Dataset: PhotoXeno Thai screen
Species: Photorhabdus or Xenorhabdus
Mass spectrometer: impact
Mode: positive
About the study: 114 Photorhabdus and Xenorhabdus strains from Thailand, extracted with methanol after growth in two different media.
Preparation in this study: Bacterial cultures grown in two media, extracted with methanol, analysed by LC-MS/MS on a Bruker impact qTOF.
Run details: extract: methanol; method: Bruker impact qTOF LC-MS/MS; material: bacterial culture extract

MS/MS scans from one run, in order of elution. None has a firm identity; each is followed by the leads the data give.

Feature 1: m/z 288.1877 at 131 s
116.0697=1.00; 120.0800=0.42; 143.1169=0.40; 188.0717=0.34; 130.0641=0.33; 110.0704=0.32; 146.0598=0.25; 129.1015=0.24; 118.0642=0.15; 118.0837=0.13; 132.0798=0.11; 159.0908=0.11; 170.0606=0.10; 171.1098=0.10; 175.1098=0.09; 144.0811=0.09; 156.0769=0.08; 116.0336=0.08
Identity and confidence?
Fragments with one fitting formula: 118.0837 C5H12NO2+, 116.0697 C5H10NO2+. No confident formula. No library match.

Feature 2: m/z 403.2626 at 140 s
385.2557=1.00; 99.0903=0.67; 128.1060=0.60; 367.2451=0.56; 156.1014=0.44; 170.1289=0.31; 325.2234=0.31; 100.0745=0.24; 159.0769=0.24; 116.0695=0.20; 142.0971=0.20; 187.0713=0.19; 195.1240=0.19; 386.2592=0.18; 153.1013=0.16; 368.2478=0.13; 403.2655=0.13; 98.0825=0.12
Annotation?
Best ion formula, uncertain: C17H35N6O5+. Another ion of the same compound would help confirm this.
Assigned peaks: m/z 99.0903 C5H11N2+; m/z 100.0745 C5H10NO+; m/z 116.0695 C5H10NO2+; m/z 128.1060 C7H14NO+; m/z 142.0971 C6H12N3O+; m/z 153.1013 C8H13N2O+; m/z 156.1014 C8H14NO2+; m/z 159.0769 C6H11N2O3+; m/z 170.1289 C8H16N3O+; m/z 195.1240 C9H15N4O+; m/z 325.2234 C16H29N4O3+ (CH6N2O2 lost); m/z 367.2451 C17H31N6O3+ (2 H2O lost); m/z 385.2557 C17H33N6O4+ (H2O lost); m/z 403.2655 precursor

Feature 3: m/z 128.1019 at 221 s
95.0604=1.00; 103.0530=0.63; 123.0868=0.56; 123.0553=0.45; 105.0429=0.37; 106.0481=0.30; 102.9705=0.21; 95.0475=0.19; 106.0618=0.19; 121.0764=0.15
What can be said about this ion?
No confident formula. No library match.

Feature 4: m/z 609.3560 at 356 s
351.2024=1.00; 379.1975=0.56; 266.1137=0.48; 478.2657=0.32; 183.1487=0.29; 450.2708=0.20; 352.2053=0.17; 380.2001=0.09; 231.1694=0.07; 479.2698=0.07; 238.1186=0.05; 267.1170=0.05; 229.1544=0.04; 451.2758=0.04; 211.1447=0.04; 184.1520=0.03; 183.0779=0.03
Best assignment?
Likely formula C29H48N6O8 ([M+H]+, ion C29H49N6O8+).
Assigned peaks: m/z 183.1487 C10H19N2O+; m/z 229.1544 C11H21N2O3+; m/z 231.1694 C11H23N2O3+; m/z 379.1975 C18H27N4O5+

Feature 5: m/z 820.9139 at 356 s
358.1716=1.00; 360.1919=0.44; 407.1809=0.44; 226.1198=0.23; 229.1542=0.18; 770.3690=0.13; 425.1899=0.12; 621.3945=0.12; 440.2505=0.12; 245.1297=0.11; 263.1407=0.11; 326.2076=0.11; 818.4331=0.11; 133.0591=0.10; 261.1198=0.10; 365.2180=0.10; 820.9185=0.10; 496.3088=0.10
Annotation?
No confident formula. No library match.

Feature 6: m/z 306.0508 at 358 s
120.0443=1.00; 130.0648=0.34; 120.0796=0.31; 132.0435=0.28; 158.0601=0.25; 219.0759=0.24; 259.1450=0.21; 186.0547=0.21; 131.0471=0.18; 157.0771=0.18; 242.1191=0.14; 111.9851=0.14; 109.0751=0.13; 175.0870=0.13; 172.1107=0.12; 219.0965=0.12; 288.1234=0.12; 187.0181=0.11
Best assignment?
Ranked ion formulas (unconfirmed): C13H12N3O4S+ (score 0.09, explains 74%). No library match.

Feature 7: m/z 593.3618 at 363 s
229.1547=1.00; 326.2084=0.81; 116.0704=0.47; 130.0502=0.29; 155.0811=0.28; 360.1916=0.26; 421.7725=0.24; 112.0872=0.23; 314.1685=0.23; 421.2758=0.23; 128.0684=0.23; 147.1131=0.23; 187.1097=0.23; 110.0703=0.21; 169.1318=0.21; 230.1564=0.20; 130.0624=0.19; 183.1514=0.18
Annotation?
Fragments with one fitting formula: 116.0704 C5H10NO2+. No confident formula. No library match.

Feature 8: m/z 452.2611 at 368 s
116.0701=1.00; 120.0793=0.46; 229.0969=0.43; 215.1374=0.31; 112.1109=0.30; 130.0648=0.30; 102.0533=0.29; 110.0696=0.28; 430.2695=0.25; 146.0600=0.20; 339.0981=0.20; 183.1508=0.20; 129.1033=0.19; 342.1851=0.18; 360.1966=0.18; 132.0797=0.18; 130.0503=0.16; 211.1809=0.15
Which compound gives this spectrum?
Fragments with one fitting formula: 129.1033 C6H13N2O+, 116.0701 C5H10NO2+, 112.1109 C7H14N+, 102.0533 C4H8NO2+. No confident formula. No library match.

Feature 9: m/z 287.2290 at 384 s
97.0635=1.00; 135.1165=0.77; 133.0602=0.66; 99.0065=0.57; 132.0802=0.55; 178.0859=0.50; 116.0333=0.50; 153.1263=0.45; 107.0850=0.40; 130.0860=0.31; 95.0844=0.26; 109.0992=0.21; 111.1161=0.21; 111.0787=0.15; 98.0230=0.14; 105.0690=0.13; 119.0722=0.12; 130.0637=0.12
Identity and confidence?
Fragments with one fitting formula: 116.0333 C4H6NO3+, 111.1161 C8H15+. Ranked ion formulas (unconfirmed): C15H31N2O3+ (score 0.23, explains 91%). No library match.

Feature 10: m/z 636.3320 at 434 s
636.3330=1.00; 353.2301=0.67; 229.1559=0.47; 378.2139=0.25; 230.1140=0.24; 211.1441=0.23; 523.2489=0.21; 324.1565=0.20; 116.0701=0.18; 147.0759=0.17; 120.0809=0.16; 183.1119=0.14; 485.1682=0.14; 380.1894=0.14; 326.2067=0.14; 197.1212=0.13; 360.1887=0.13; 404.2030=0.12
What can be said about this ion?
Likely formula C32H47N5O7 ([M+Na]+, ion C32H47N5NaO7+). Another ion of the same compound would help confirm this.
Assigned peaks: m/z 116.0701 C5H10NO2+; m/z 197.1212 C5H17N4O4+; m/z 636.3330 precursor

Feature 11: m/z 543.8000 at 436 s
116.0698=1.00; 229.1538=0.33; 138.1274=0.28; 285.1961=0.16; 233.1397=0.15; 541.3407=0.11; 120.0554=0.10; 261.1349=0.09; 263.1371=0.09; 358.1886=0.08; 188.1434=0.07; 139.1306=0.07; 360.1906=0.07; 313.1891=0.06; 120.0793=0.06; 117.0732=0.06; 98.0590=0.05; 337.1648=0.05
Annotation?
Fragments with one fitting formula: 138.1274 C9H16N+, 116.0698 C5H10NO2+. No confident formula. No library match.

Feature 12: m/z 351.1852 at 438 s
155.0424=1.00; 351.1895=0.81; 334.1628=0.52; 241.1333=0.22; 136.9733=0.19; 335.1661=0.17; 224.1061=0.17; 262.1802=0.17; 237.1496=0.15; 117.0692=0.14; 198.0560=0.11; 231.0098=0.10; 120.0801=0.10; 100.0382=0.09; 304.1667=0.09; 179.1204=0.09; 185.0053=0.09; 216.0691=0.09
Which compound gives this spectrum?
No confident formula. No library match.

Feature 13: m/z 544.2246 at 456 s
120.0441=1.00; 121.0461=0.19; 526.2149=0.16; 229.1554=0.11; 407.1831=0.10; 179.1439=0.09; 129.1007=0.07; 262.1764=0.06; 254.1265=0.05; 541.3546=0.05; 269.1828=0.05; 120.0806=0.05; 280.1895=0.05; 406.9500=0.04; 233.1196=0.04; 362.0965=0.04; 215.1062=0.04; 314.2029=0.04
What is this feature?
Losses from the precursor: H2O to 526.2149. Ranked ion formulas (unconfirmed): C27H34N3O9+ (score 0.27, explains 93%). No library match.

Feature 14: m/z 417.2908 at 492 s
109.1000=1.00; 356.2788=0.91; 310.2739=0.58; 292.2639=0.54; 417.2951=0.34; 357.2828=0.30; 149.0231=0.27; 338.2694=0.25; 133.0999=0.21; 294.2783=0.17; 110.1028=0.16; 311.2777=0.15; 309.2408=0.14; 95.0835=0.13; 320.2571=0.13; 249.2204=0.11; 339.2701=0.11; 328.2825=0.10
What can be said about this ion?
Likely formula C21H40N2O6 ([M+H]+, ion C21H41N2O6+).
Assigned peaks: m/z 95.0835 C7H11+; m/z 109.1000 C8H13+; m/z 133.0999 C10H13+; m/z 149.0231 C8H5O3+; m/z 249.2204 C17H29O+ (C4H12N2O5 lost); m/z 292.2639 C19H34NO+ (C2H7NO5 lost); m/z 294.2783 C19H36NO+ (C2H5NO5 lost); m/z 309.2408 C19H33O3+ (C2H8N2O3 lost); m/z 310.2739 C19H36NO2+ (C2H5NO4 lost); m/z 320.2571 C20H34NO2+ (CH7NO4 lost); m/z 328.2825 C19H38NO3+ (C2H3NO3 lost); m/z 338.2694 C20H36NO3+ (CH5NO3 lost); m/z 356.2788 C20H38NO4+ (CH3NO2 lost); m/z 417.2951 precursor

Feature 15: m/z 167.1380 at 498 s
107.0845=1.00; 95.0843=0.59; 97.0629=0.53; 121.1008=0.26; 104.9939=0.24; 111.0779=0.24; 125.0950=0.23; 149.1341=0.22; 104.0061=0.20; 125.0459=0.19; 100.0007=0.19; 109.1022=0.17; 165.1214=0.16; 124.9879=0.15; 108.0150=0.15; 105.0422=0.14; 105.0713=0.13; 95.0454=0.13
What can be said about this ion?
No confident formula. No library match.

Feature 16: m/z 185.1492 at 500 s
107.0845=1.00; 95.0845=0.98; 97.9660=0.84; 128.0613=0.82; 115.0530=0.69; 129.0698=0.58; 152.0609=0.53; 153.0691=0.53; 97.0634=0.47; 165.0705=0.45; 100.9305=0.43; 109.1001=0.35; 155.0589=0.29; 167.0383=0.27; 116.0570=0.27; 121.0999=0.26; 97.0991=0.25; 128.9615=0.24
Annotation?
No confident formula. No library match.
